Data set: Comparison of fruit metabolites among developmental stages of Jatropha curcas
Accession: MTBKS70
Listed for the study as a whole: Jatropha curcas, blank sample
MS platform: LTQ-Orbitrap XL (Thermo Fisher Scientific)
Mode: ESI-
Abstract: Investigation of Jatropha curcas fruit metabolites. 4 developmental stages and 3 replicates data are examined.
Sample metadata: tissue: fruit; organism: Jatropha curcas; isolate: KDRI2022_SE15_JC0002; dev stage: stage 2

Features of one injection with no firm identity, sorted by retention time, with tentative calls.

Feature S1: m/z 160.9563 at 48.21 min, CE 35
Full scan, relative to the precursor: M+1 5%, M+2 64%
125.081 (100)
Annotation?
Ion formula C6H3Cl2O-; adduct and structure open. May be an in-source fragment. Much of the strong signal is not assigned to this ion.

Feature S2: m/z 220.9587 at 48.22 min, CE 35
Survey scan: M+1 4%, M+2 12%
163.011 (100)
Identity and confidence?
Tentative composition C8H5Cl2O3-. The selected precursor is its M+2 isotope peak.

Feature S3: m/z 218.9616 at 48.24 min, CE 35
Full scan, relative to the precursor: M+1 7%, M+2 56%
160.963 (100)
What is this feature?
Ion formula C8H5Cl2O3-; adduct and structure open. Much of the strong signal is not assigned to this ion.

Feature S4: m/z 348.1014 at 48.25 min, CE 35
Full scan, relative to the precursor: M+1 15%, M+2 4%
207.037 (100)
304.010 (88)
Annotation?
Tentatively Ampicillin, CC1(C)SC2C(NC(=O)C(N)c3ccccc3)C(=O)N2C1C(=O)O or a related isomer (C16H19N3O4S, [M-H]-). A better scan would help confirm this.
Possible structures for C16H19N3O4S [M-H]- (probability): Ampicillin, CC1(C)SC2C(NC(=O)C(N)c3ccccc3)C(=O)N2C1C(=O)O (0.56); CC1(C)SC2CN(NC(=O)Cc3ccccc3)C(=O)N2C1C(=O)O (0.06); Penicillin T, CC1(C)SC2C(NC(=O)Cc3ccc(N)cc3)C(=O)N2C1C(=O)O (0.06); cephradine, CC1=C(C(=O)O)N2C(=O)C(NC(=O)C(N)C3=CCC=CC3)C2SC1 (0.04); other (0.28)

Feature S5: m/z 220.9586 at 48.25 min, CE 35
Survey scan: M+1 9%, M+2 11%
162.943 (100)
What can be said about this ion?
Tentative composition C8H5Cl2O3-. The selected precursor is its M+2 isotope peak.

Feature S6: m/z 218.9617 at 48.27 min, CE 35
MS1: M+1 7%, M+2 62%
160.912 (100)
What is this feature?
Ion formula C8H5Cl2O3-; adduct and structure open. A better scan would help confirm this. Much of the strong signal is not assigned to this ion.

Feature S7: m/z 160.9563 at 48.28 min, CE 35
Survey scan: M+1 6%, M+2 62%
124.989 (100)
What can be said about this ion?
Tentative composition C6H3Cl2O-. May be an in-source fragment. Much of the strong signal is not assigned to this ion.

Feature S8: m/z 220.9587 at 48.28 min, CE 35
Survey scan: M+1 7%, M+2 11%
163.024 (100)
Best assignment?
Ion formula C8H5Cl2O3-; adduct and structure open. The selected precursor is its M+2 isotope peak.

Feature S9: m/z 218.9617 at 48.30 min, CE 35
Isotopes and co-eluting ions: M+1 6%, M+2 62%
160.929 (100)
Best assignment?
Ion formula C8H5Cl2O3-; adduct and structure open. A better scan would help confirm this. Much of the strong signal is not assigned to this ion.

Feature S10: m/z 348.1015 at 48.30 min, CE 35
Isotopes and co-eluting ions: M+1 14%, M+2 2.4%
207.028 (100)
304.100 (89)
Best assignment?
Tentatively Ampicillin, CC1(C)SC2C(NC(=O)C(N)c3ccccc3)C(=O)N2C1C(=O)O or a related isomer (C16H19N3O4S, [M-H]-). A better scan would help confirm this.
Possible structures for C16H19N3O4S [M-H]- (probability): Ampicillin, CC1(C)SC2C(NC(=O)C(N)c3ccccc3)C(=O)N2C1C(=O)O (0.56); CC1(C)SC2CN(NC(=O)Cc3ccccc3)C(=O)N2C1C(=O)O (0.06); Penicillin T, CC1(C)SC2C(NC(=O)Cc3ccc(N)cc3)C(=O)N2C1C(=O)O (0.06); cephradine, CC1=C(C(=O)O)N2C(=O)C(NC(=O)C(N)C3=CCC=CC3)C2SC1 (0.04); other (0.28)

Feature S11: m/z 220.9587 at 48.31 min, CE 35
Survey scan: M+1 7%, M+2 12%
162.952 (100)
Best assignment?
Ion formula C8H5Cl2O3-; adduct and structure open. The selected precursor is its M+2 isotope peak.

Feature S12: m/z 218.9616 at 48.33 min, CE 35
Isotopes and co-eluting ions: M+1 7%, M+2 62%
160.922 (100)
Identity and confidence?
Ion formula C8H5Cl2O3-; adduct and structure open. A better scan would help confirm this. Much of the strong signal is not assigned to this ion.

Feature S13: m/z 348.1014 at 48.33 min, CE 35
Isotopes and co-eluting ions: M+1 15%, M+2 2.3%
207.012 (100) <C10H7O3S- (loss of C6H11N3O)>
304.055 (88)
Annotation?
Tentatively Ampicillin, CC1(C)SC2C(NC(=O)C(N)c3ccccc3)C(=O)N2C1C(=O)O or a related isomer (C16H19N3O4S, [M-H]-). A better scan would help confirm this.
Possible structures for C16H19N3O4S [M-H]- (probability): Ampicillin, CC1(C)SC2C(NC(=O)C(N)c3ccccc3)C(=O)N2C1C(=O)O (0.68); Penicillin T, CC1(C)SC2C(NC(=O)Cc3ccc(N)cc3)C(=O)N2C1C(=O)O (0.03); other (0.29)

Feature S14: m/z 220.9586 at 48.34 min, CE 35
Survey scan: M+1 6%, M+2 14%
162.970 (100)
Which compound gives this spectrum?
Tentative composition C8H5Cl2O3-. The selected precursor is its M+2 isotope peak.

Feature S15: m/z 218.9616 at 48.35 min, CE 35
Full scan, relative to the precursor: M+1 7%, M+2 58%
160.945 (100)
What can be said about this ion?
Tentative composition C8H5Cl2O3-. A better scan would help confirm this. Much of the strong signal is not assigned to this ion.

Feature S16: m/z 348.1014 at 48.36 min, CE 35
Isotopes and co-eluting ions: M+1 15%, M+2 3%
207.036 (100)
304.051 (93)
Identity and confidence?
Tentatively Ampicillin, CC1(C)SC2C(NC(=O)C(N)c3ccccc3)C(=O)N2C1C(=O)O or a related isomer (C16H19N3O4S, [M-H]-). A better scan would help confirm this.
Possible structures for C16H19N3O4S [M-H]- (probability): Ampicillin, CC1(C)SC2C(NC(=O)C(N)c3ccccc3)C(=O)N2C1C(=O)O (0.68); Penicillin T, CC1(C)SC2C(NC(=O)Cc3ccc(N)cc3)C(=O)N2C1C(=O)O (0.03); other (0.29)

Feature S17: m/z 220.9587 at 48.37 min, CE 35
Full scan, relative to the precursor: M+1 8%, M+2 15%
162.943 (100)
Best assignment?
Tentative composition C8H5Cl2O3-. The selected precursor is its M+2 isotope peak.

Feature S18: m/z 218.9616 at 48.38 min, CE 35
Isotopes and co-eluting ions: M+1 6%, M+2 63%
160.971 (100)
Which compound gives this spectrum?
Tentative composition C8H5Cl2O3-. Much of the strong signal is not assigned to this ion.

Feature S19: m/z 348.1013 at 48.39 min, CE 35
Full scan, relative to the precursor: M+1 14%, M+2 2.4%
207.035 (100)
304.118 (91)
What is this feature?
Tentatively Ampicillin, CC1(C)SC2C(NC(=O)C(N)c3ccccc3)C(=O)N2C1C(=O)O or a related isomer (C16H19N3O4S, [M-H]-). A better scan would help confirm this.
Possible structures for C16H19N3O4S [M-H]- (probability): Ampicillin, CC1(C)SC2C(NC(=O)C(N)c3ccccc3)C(=O)N2C1C(=O)O (0.68); Penicillin T, CC1(C)SC2C(NC(=O)Cc3ccc(N)cc3)C(=O)N2C1C(=O)O (0.03); other (0.29)

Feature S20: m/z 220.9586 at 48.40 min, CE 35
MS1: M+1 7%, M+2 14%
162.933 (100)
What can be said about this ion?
Ion formula C8H5Cl2O3-; adduct and structure open. The selected precursor is its M+2 isotope peak.

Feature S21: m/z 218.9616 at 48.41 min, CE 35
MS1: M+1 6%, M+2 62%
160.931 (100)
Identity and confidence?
Ion formula C8H5Cl2O3-; adduct and structure open. A better scan would help confirm this. Much of the strong signal is not assigned to this ion.

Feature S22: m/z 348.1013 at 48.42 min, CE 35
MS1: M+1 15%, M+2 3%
207.083 (100)
304.064 (80) <C15H14NO4S- (loss of CH4N2)>
What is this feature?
Tentatively Ampicillin, CC1(C)SC2C(NC(=O)C(N)c3ccccc3)C(=O)N2C1C(=O)O or a related isomer (C16H19N3O4S, [M-H]-). A better scan would help confirm this.
Possible structures for C16H19N3O4S [M-H]- (probability): Ampicillin, CC1(C)SC2C(NC(=O)C(N)c3ccccc3)C(=O)N2C1C(=O)O (0.68); Penicillin T, CC1(C)SC2C(NC(=O)Cc3ccc(N)cc3)C(=O)N2C1C(=O)O (0.03); other (0.29)
